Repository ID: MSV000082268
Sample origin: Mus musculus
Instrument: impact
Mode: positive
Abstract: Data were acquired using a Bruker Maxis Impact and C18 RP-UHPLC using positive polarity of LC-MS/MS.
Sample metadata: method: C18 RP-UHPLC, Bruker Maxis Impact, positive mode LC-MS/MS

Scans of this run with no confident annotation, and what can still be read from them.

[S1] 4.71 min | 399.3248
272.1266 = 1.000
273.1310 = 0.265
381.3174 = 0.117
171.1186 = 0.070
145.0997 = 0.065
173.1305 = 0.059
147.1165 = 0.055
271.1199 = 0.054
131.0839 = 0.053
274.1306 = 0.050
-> Ion formula probably C27H43O2+. The call may need more than this one scan. Some main peaks are unassigned, so the spectrum may be mixed.

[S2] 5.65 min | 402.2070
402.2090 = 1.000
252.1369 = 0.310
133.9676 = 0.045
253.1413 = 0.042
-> Ion formula probably C21H33NNaO3S+. This ion alone may not settle the call.

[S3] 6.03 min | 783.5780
357.2781 = 1.000 C24H37O2+
355.2628 = 0.855 C24H35O2+
373.2733 = 0.380 C24H37O3+
358.2816 = 0.259
337.2523 = 0.251 C24H33O+
356.2660 = 0.224
374.2758 = 0.116
338.2552 = 0.076
339.2660 = 0.073
-> Tentatively CC(CCC(=O)O)C1CCC2C3C(O)CC4CC(OC(=O)CCC(C)C5CCC6C7C(O)CC8CC(O)CCC8(C)C7CC(O)C56C)CCC4(C)C3CCC12C or a related isomer (C48H78O8, [M+H]+).
Possible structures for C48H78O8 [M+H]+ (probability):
- CC(CCC(=O)O)C1CCC2C3C(O)CC4CC(OC(=O)CCC(C)C5CCC6C7C(O)CC8CC(O)CCC8(C)C7CC(O)C56C)CCC4(C)C3CCC12C: 0.38
- CC(CCC(=O)OC1CCC2(C)C(C1)CC(O)C1C2CC(O)C2(C)C(C(C)CCC(=O)O)CCC12)C1CCC2C3CCC4CC(O)CCC4(C)C3CC(O)C12C: 0.10
- CC(CCC(=O)OC1CCC2(C)C(C1)CC(O)C1C2CC(O)C2(C)C(C(C)CCC(=O)O)CCC12)C1CCC2C3C(O)CC4CC(O)CCC4(C)C3CCC12C: 0.07
- other: 0.45

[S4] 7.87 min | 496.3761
322.3457 = 1.000 C22H44N+
323.3491 = 0.289
340.3551 = 0.257
494.3607 = 0.109
155.0091 = 0.103
441.2188 = 0.093
420.3212 = 0.083
341.3612 = 0.077
476.3541 = 0.071
-> Ion C25H55NO6P+, likely [M+H]+ of C25H54NO6P; structure open. Likely class: Glycerophospholipids. A better scan would help confirm this.

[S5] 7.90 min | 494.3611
322.3469 = 1.000 C22H44N+
323.3504 = 0.298
340.3589 = 0.277
494.3618 = 0.182 precursor
155.0099 = 0.104 C3H8O5P+
476.3510 = 0.086 C25H51NO5P+ loss of H2O
341.3628 = 0.074
363.1732 = 0.072
420.3258 = 0.070
441.2159 = 0.062
-> Ion formula probably C25H53NO6P+. The call may need more than this one scan.

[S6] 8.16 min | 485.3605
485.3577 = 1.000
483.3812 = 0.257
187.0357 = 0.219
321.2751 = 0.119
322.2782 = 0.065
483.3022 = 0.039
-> Ion formula probably C29H50NaO4+. This ion alone may not settle the call.

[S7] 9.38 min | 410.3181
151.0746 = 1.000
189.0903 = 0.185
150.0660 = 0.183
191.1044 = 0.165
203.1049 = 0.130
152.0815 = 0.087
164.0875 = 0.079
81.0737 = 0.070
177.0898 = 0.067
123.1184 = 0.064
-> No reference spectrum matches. Candidate ion formulas, none certain: C24H45NO2P+ 0.10. Low-mass fragments fit 152.0815 C7H10N3O+.

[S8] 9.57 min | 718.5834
538.5192 = 1.000 C34H68NO3+
556.5304 = 0.656 C34H70NO4+
539.5220 = 0.467
284.2940 = 0.291 C18H38NO+
557.5336 = 0.247
520.5080 = 0.203 C34H66NO2+
521.5131 = 0.132
300.2909 = 0.085
540.5277 = 0.067
282.2795 = 0.066 C18H36NO+
-> Probably HexCer 34:0;O3, C40H79NO9, as [M+H]+.

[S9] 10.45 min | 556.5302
264.2683 = 1.000 C18H34N+
282.2788 = 0.295 C18H36NO+
252.2674 = 0.245 C17H34N+
265.2711 = 0.239
538.5194 = 0.144 C34H68NO3+ loss of H2O
300.2892 = 0.126 C18H38NO2+
518.4981 = 0.058
283.2817 = 0.054
318.2980 = 0.054
539.5234 = 0.053
-> Tentatively the lipid Cer 34:0;O3 (C34H69NO4, [M+H]+).

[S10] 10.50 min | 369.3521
147.1171 = 1.000 C11H15+
369.3500 = 0.611 precursor
161.1323 = 0.558 C12H17+
109.1020 = 0.370 C8H13+
95.0860 = 0.361 C7H11+
135.1148 = 0.331
133.1026 = 0.292
107.0861 = 0.279 C8H11+
149.1326 = 0.259 C11H17+
201.1633 = 0.205 C15H21+
-> Tentatively 5beta-cholestane-3alpha,7alpha-diol, CC(C)CCCC(C)C1CCC2C3C(O)CC4CC(O)CCC4(C)C3CCC12C or a related isomer (C27H48O2, [M+H-2H2O]+). Likely class: Steroids and steroid derivatives.
Possible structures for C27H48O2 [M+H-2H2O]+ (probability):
- 5-beta-cholestan-3-beta,6-beta-diol, CC(C)CCCC(C)C1CCC2C3CC(O)C4CC(O)CCC4(C)C3CCC12C: 0.13
- CC(C)CCCC(C)C1CCC2C3CCC4CC(O)CC(O)C4(C)C3CCC12C: 0.06
- 5beta-cholestane-3alpha,7alpha-diol, CC(C)CCCC(C)C1CCC2C3C(O)CC4CC(O)CCC4(C)C3CCC12C: 0.05
- 5alpha-Hydroxycholesterol, CC(C)CCCC(C)C1CCC2C3CCC4(O)CC(O)CCC4(C)C3CCC12C: 0.05
- other: 0.71

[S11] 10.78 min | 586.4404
474.3137 = 1.000 C28H45NO3P+
530.3749 = 0.488 C32H53NO3P+ loss of C4H8
418.2501 = 0.339 C24H37NO3P+
475.3150 = 0.267
586.4412 = 0.187 precursor
531.3807 = 0.173
362.1866 = 0.125 C20H29NO3P+
419.2560 = 0.110
558.0156 = 0.070
476.3174 = 0.043
-> Ion C36H61NO3P+, likely [M+H]+ of C36H60NO3P; structure open. Likely class: Benzene and substituted derivatives.
Possible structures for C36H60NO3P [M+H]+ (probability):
- CCCCN(CCCC)P(=O)(Oc1ccc(C(C)(C)C)cc1C(C)(C)C)Oc1ccc(C(C)(C)C)cc1C(C)(C)C (in silico): 0.11
- CC(C)(C)c1cc(C(C)(C)C)c(OP(N)(=O)Oc2c(C(C)(C)C)cc(C(C)(C)C)cc2C(C)(C)C)c(C(C)(C)C)c1 (in silico): 0.03
- other: 0.86
